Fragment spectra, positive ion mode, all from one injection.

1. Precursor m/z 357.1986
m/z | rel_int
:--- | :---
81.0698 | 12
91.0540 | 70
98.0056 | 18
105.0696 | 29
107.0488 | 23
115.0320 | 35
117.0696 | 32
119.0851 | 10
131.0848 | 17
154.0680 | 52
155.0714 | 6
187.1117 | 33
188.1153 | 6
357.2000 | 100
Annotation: By mass alone: 131.0848 C10H11+, 119.0851 C9H11+, 117.0696 C9H9+, 105.0696 C8H9+, 91.0540 C7H7+, 81.0698 C6H9+. Often a marker: 91.0540 (benzyl or tropylium); isomers are possible. Formula candidates: C21H29N2OS+ (score 0.20, explains 91%). RT 629 s.

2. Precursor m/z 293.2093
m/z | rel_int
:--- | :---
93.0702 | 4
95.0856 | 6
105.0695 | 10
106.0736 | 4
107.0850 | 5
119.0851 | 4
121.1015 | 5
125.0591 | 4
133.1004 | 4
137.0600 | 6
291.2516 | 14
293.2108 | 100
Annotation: Ion formula probably C18H29O3+. RT 725 s.
Peak formulas, by exact mass: 293.2108 C18H29O3+ precursor; 137.0600 C8H9O2+; 133.1004 C10H13+; 125.0591 C7H9O2+; 121.1015 C9H13+; 119.0851 C9H11+; 107.0850 C8H11+; 105.0695 C8H9+; 95.0856 C7H11+; 93.0702 C7H9+
Structure candidates for C18H28O3 [M+H]+, most likely first: Mueggelone, CCC=CCC1OC1C=CC1CCCCCCCC(=O)O1: 9%; 17beta-Hydroxy-2-oxa-5alpha-androstan-3-one, CC12CCC3C(CCC4CC(=O)OCC43C)C1CCC2O: 3%; none of these: 88%

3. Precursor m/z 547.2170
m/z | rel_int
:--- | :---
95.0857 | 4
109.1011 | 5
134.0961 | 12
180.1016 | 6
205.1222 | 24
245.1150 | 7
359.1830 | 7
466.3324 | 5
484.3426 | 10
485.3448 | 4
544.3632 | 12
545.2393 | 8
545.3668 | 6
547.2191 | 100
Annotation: By mass alone: 134.0961 C9H12N+, 109.1011 C8H13+, 95.0857 C7H11+. RT 712 s.

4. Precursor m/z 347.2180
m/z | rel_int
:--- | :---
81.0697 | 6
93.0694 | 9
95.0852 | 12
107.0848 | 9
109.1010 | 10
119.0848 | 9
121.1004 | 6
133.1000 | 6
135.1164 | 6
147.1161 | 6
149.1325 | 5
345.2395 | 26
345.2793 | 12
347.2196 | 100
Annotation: Ion formula probably C19H32NaO4+. The call may need more than this one scan. RT 768 s.
Peak formulas, by exact mass: 347.2196 C19H32NaO4+ precursor; 149.1325 C11H17+; 147.1161 C11H15+; 135.1164 C10H15+; 133.1000 C10H13+; 121.1004 C9H13+; 119.0848 C9H11+; 109.1010 C8H13+; 107.0848 C8H11+; 95.0852 C7H11+; 93.0694 C7H9+; 81.0697 C6H9+

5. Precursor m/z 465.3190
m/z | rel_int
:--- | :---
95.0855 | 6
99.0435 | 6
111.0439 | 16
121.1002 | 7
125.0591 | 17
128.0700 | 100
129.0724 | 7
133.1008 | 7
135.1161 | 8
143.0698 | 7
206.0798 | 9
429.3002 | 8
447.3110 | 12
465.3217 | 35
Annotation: Ion formula probably C27H45O6+. This ion alone may not settle the call. Much of the strong signal is not assigned to this ion. RT 757 s.

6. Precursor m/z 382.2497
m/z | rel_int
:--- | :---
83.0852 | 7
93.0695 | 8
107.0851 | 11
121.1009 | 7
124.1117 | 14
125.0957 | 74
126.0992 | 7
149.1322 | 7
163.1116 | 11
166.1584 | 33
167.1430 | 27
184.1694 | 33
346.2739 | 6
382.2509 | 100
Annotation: By mass alone: 167.1430 C11H19O+, 166.1584 C11H20N+, 163.1116 C11H15O+, 149.1322 C11H17+, 124.1117 C8H14N+, 121.1009 C9H13+, 107.0851 C8H11+, 93.0695 C7H9+, 83.0852 C6H11+. Formula candidates: C20H36N3O2S+ (score 0.09, explains 86%). RT 735 s.

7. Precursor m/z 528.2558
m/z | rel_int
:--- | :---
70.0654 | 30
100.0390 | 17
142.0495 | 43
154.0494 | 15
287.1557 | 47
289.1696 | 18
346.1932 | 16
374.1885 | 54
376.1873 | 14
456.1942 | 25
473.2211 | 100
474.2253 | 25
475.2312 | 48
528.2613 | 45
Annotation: By mass alone: 142.0495 C6H8NO3+, 100.0390 C4H6NO2+, 70.0654 C4H8N+. Often a marker: 70.0654 (proline immonium); isomers are possible. RT 687 s.

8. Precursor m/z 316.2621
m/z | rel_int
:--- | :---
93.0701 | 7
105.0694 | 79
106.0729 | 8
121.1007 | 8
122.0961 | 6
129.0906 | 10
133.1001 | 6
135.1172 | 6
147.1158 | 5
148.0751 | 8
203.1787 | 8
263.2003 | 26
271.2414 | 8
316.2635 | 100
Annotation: Neutral losses: CH3NO to 271.2414. By mass alone: 147.1158 C11H15+, 135.1172 C10H15+, 133.1001 C10H13+, 122.0961 C8H12N+, 121.1007 C9H13+, 105.0694 C8H9+, 93.0701 C7H9+. RT 795 s.

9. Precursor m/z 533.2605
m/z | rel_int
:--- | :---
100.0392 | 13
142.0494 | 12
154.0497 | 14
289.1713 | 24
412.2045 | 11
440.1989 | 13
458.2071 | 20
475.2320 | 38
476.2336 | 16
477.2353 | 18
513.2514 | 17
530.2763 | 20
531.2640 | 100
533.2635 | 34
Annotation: By mass alone: 154.0497 C7H8NO3+, 142.0494 C6H8NO3+, 100.0392 C4H6NO2+. RT 703 s.

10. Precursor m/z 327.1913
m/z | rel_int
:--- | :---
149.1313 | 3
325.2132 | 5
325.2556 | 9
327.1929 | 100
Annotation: Ion formula probably C19H28NaO3+. This ion alone may not settle the call. RT 781 s.

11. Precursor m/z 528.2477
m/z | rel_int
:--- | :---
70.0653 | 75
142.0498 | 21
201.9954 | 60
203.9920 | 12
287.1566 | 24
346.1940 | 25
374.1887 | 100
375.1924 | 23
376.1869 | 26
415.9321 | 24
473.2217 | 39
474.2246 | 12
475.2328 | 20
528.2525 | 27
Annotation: By mass alone: 142.0498 C6H8NO3+, 70.0653 C4H8N+. Often a marker: 70.0653 (proline immonium); isomers are possible. RT 656 s.

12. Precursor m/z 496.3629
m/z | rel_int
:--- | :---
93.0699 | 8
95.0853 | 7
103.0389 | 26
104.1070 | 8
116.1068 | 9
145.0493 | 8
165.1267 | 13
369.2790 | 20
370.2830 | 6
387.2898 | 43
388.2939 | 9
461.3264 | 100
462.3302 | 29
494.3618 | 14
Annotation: Neutral losses: H2O + NH3 to 461.3264. By mass alone: 116.1068 C6H14NO+, 104.1070 C5H14NO+, 103.0389 C4H7O3+, 95.0853 C7H11+, 93.0699 C7H9+. Formula candidates: C28H50NO6+ (score 0.33, explains 85%). RT 627 s.

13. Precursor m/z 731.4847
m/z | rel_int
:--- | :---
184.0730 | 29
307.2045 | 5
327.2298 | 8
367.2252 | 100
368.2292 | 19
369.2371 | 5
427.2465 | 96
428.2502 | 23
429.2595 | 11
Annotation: Formula candidates: C39H72O10P+ (score 0.19, explains 100%). RT 667 s.

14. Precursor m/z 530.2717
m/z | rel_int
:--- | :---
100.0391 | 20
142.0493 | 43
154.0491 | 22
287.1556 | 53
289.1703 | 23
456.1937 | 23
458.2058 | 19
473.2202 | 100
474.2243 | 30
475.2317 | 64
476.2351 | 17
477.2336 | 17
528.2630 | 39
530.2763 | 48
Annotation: By mass alone: 142.0493 C6H8NO3+, 100.0391 C4H6NO2+. RT 716 s.

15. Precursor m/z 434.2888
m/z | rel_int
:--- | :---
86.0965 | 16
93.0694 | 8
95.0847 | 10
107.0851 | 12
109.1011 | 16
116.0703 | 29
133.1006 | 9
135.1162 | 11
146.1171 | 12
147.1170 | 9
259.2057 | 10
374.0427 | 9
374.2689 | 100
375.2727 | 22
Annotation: Neutral losses: C2H4O2 to 374.2689. Formula candidates: C25H40NO5+ (score 0.83, explains 89%). Under C25H40NO5+: fragments: 374.2689 C23H36NO3+, 259.2057 C18H27O+, 147.1170 C11H15+, 146.1171 C7H16NO2+, 135.1162 C10H15+, 133.1006 C10H13+, 116.0703 C5H10NO2+, 109.1011 C8H13+, 107.0851 C8H11+, 95.0847 C7H11+, 93.0694 C7H9+, 86.0965 C5H12N+. RT 721 s.

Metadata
Organism or sample type: Callyspongia (sponge)
Study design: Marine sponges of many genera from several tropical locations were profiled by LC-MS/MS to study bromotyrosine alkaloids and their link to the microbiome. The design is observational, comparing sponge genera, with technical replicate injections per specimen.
Material: frozen sponge tissue
Method: C18 reversed phase, positive ESI, Bruker ImpactII Qq-TOF
Extract: dichloromethane-methanol (1:1)
Setting: Solomon Islands
Dataset: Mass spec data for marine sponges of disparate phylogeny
